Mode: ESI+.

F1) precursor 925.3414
strong, above 50% of base peak: 86.0963 [C5H12N+], 70.0651 [C4H8N+]. medium, 10-50%: 129.1026 [C6H13N2O+], 120.0807 [C8H10N+], 110.0712, 84.0806 [C5H10N+], 84.0444 [C4H6NO+], 72.0807 [C4H10N+], 56.0498 [C3H6N+]. weak, below 10%: 665.9186, 438.7642, 159.0915 [C10H11N2+], 155.0820 [C7H11N2O2+], 136.0761 [C8H10NO+], 132.0817, 105.1306, 102.9211, 102.0552 [C4H8NO2+], 89.0578, 71.0684, 60.0445 [C2H6NO+], 55.0546 [C4H7+].
Tentative composition C42H57N2O21+. Another ion of the same compound would help confirm this. Elutes at 337 s.

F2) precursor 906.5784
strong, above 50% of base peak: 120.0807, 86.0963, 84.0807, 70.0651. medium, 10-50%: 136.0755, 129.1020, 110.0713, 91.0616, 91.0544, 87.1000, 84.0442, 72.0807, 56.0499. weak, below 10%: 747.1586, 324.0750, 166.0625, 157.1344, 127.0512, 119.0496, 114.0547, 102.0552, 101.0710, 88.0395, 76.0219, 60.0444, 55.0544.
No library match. Formula: undetermined. Fragments with one fitting formula: 136.0755 C8H10NO+, 129.1020 C6H13N2O+, 120.0807 C8H10N+, 110.0713 C5H8N3+, 102.0552 C4H8NO2+, 101.0710 C4H9N2O+, 91.0544 C7H7+, 88.0395 C3H6NO2+, 86.0963 C5H12N+, 84.0807 C5H10N+, 84.0442 C4H6NO+, 72.0807 C4H10N+, 70.0651 C4H8N+, 60.0444 C2H6NO+, 56.0499 C3H6N+, 55.0544 C4H7+. Often a marker: 136.0755 (tyrosine immonium), 120.0807 (phenylalanine immonium), 110.0713 (histidine immonium); isomers are possible. Elutes at 337 s.

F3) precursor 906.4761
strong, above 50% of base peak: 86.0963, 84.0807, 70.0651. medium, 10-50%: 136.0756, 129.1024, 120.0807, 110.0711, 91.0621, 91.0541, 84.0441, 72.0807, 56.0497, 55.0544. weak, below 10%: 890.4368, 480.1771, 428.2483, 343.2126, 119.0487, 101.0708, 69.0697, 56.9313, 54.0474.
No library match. Formula: undetermined. Fragments with one fitting formula: 136.0756 C8H10NO+, 129.1024 C6H13N2O+, 120.0807 C8H10N+, 110.0711 C5H8N3+, 101.0708 C4H9N2O+, 91.0541 C7H7+, 86.0963 C5H12N+, 84.0807 C5H10N+, 84.0441 C4H6NO+, 72.0807 C4H10N+, 70.0651 C4H8N+, 69.0697 C5H9+, 56.0497 C3H6N+, 55.0544 C4H7+. Often a marker: 136.0756 (tyrosine immonium), 120.0807 (phenylalanine immonium), 110.0711 (histidine immonium); isomers are possible. Elutes at 340 s.

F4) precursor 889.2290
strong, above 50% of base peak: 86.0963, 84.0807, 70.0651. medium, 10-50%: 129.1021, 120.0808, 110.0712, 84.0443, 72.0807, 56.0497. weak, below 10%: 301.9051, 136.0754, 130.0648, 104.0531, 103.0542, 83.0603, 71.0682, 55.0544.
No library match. Formula: undetermined. Fragments with one fitting formula: 136.0754 C8H10NO+, 130.0648 C9H8N+, 129.1021 C6H13N2O+, 120.0808 C8H10N+, 110.0712 C5H8N3+, 103.0542 C8H7+, 86.0963 C5H12N+, 84.0807 C5H10N+, 84.0443 C4H6NO+, 72.0807 C4H10N+, 70.0651 C4H8N+, 56.0497 C3H6N+, 55.0544 C4H7+. Often a marker: 120.0808 (phenylalanine immonium), 110.0712 (histidine immonium), 86.0963 (leucine or isoleucine immonium); isomers are possible. Elutes at 340 s.

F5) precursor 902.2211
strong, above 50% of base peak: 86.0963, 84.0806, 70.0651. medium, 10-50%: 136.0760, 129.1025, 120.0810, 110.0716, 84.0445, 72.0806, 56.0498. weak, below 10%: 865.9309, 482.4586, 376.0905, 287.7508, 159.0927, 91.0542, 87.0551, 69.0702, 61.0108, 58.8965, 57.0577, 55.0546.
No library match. Formula: undetermined. Fragments with one fitting formula: 136.0760 C8H10NO+, 129.1025 C6H13N2O+, 120.0810 C8H10N+, 91.0542 C7H7+, 87.0551 C3H7N2O+, 86.0963 C5H12N+, 84.0806 C5H10N+, 84.0445 C4H6NO+, 72.0806 C4H10N+, 70.0651 C4H8N+, 69.0702 C5H9+, 56.0498 C3H6N+, 55.0546 C4H7+. Often a marker: 136.0760 (tyrosine immonium), 120.0810 (phenylalanine immonium), 86.0963 (leucine or isoleucine immonium); isomers are possible. Elutes at 343 s.

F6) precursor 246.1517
strong, above 50% of base peak: 246.1517 [precursor], 229.1252 [C12H21O2S+ loss of NH3]. medium, 10-50%: 200.1464 [C11H22NS+ loss of CH2O2], 142.1589 [C9H20N+ loss of C3H4O2S], 87.0262 [C4H7S+ loss of C8H17NO2], 86.9898 [C3H3OS+ loss of C9H21NO], 83.0854 [C6H11+ loss of C6H13NO2S], 81.0697 [C6H9+ loss of C6H15NO2S], 76.0214 [C2H6NS+ loss of C10H18O2], 69.0698 [C5H9+ loss of C7H15NO2S], 67.0542 [C5H7+ loss of C7H17NO2S], 58.9951 [C2H3S+ loss of C10H21NO2], 55.0544 [C4H7+ loss of C8H17NO2S]. weak, below 10%: 183.1199, 166.1588, 157.1043 [C9H17S+ loss of C3H7NO2], 123.1167 [C9H15+ loss of C3H9NO2S], 116.0526 [C5H10NS+ loss of C7H14O2], 115.0577, 105.0003 [C3H5O2S+ loss of C9H19N], 101.0418 [C5H9S+ loss of C7H15NO2], 99.0263 [C5H7S+ loss of C7H17NO2], 97.1008, 95.0853 [C7H11+ loss of C5H13NO2S], 93.0699, 90.0365, 88.0391 [C3H6NO2+ loss of C9H18S], 88.0213 [C3H6NS+ loss of C9H18O2], 85.0104, 79.0542, 74.0057, 73.0107 [C3H5S+ loss of C9H19NO2], 70.0649, 61.0107, 57.0700 [C4H9+ (*CCCC)], 55.0180 [C3H3O+ loss of C9H21NOS].
Likely 2-octyl-1,3-thiazolidine-4-carboxylic acid, CCCCCCCCC1NC(C(=O)O)CS1 (C12H23NO2S, [M+H]+). Likely class: Carboxylic acids and derivatives. Elutes at 343 s.
Structure candidates for C12H23NO2S [M+H]+, most likely first: 2-octyl-1,3-thiazolidine-4-carboxylic acid, CCCCCCCCC1NC(C(=O)O)CS1: 0.70; other: 0.30

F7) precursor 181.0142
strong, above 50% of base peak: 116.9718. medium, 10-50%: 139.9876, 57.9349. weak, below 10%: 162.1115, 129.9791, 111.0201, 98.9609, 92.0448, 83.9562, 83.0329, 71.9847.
Reads as inorganic or metal-containing ion. Elutes at 347 s.

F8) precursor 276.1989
strong, above 50% of base peak: 259.1723 [C14H27O2S+ loss of NH3]. medium, 10-50%: 181.1583 [C12H21O+ loss of C2H9NOS], 163.1481 [C12H19+ loss of C2H11NO2S], 121.1011 [C9H13+ loss of C5H17NO2S], 107.0855 [C8H11+ loss of C6H19NO2S], 97.1009 [C7H13+ loss of C7H17NO2S], 95.0854 [C7H11+ loss of C7H19NO2S], 83.0855 [C6H11+ loss of C8H19NO2S], 81.0697 [C6H9+ loss of C8H21NO2S], 69.0699 [C5H9+], 61.0108 [C2H5S+], 55.0544 [C4H7+]. weak, below 10%: 199.1691 [C12H23O2+ loss of C2H7NS], 125.0956 [C8H13O+ loss of C6H17NOS], 97.0649 [C6H9O+ loss of C8H21NOS], 93.0696 [C7H9+ loss of C7H21NO2S], 79.0543 [C6H7+ loss of C8H23NO2S], 67.0542 [C5H7+], 57.0699 [C4H9+].
Tentative composition C14H30NO2S+. A better scan would help confirm this. Elutes at 347 s.
Structure candidates for C14H26O2S [M+NH4]+, most likely first: CCCCCCCCCC1CC(=O)OCCS1 (in silico): 0.10; other: 0.90

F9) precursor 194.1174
strong, above 50% of base peak: 194.1175 [precursor], 135.0439 [C8H7O2+ loss of C3H9N]. medium, 10-50%: 107.0490 [C7H7O+ loss of C4H9NO], 58.0653 [C3H8N+ loss of C8H8O2]. weak, below 10%: 168.1208, 151.1419, 149.0596 [C9H9O2+ loss of C2H7N], 123.0072, 112.1188, 81.1061, 69.0830, 66.9613, 64.0671, 59.0493 [C3H7O+ loss of C8H9NO], 56.0498 [C3H6N+ loss of C8H10O2], 51.9159.
Tentatively (4-carboxyphenyl)methyl-trimethylazanium, C[N+](C)(C)Cc1ccc(C(=O)O)cc1 (C11H16NO2, [M]+). Elutes at 348 s.
Structure candidates for C11H16NO2 [M]+, most likely first: (4-carboxyphenyl)methyl-trimethylazanium, C[N+](C)(C)Cc1ccc(C(=O)O)cc1: 0.54; (3-carboxyphenyl)methyl-trimethylazanium, C[N+](C)(C)Cc1cccc(C(=O)O)c1: 0.06; other: 0.40

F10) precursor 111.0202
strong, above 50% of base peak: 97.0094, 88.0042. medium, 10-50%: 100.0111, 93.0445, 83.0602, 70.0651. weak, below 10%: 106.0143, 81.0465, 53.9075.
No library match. Formula: undetermined. Elutes at 349 s.

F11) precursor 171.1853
strong, above 50% of base peak: 100.1119 [C6H14N+ loss of C4H9N], 72.0443. medium, 10-50%: 89.0708, 83.0855 [C6H11+ loss of C4H12N2], 72.0807 [C4H10N+ loss of C6H13N], 55.0544 [C4H7+ loss of C6H16N2]. weak, below 10%: 171.1852 [precursor], 148.9768, 142.1467, 113.1073 [C6H13N2+ loss of C4H10], 53.9017.
Likely formula C10H22N2 ([M+H]+, ion C10H23N2+). Elutes at 351 s.

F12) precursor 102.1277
strong, above 50% of base peak: 102.1277 [precursor]. medium, 10-50%: 74.0963 [C4H12N+ loss of C2H4], 58.0653 [C3H8N+ loss of C3H8]. weak, below 10%: 74.0598, 72.0807 [C4H10N+ loss of C2H6], 60.0558, 60.0446, 57.0702 [C4H9+ loss of C2H7N], 53.9425, 52.0567.
Likely Triethylamine, CCN(CC)CC (C6H15N, [M+H]+). Elutes at 351 s.
Structure candidates for C6H15N [M+H]+, most likely first: Triethylamine, CCN(CC)CC: 0.77; other: 0.23

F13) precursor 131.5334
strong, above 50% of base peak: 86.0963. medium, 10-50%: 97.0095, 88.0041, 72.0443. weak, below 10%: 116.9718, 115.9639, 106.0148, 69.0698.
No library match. Formula: undetermined. Elutes at 352 s.

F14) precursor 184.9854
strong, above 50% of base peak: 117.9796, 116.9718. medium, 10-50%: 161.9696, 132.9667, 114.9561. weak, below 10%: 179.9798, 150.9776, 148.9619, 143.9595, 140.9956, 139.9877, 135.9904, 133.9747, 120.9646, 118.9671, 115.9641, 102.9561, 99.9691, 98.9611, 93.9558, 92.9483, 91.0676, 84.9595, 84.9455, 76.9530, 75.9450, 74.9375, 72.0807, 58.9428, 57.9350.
Reads as inorganic or metal-containing ion. Elutes at 352 s.

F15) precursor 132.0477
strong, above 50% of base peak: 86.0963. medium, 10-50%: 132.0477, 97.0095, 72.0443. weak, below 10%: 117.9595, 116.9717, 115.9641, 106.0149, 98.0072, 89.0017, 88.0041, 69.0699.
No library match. Formula: undetermined. Fragments with one fitting formula: 72.0443 C3H6NO+. Elutes at 353 s.

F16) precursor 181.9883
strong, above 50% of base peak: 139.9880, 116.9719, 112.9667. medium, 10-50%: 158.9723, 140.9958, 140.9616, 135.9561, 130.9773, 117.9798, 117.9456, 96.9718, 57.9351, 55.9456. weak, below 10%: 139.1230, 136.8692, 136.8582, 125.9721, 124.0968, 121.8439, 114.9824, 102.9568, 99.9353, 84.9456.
Reads as inorganic or metal-containing ion. Elutes at 354 s.

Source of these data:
Source: Mus musculus
Mass spectrometer: Q Exactive
Preparation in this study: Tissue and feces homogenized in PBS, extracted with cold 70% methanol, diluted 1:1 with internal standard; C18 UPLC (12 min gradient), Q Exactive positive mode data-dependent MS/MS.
Sample metadata: extract: 70% methanol; material: kidney; genotype: wild type
Study: BAAT knockout mouse metabolome
Repository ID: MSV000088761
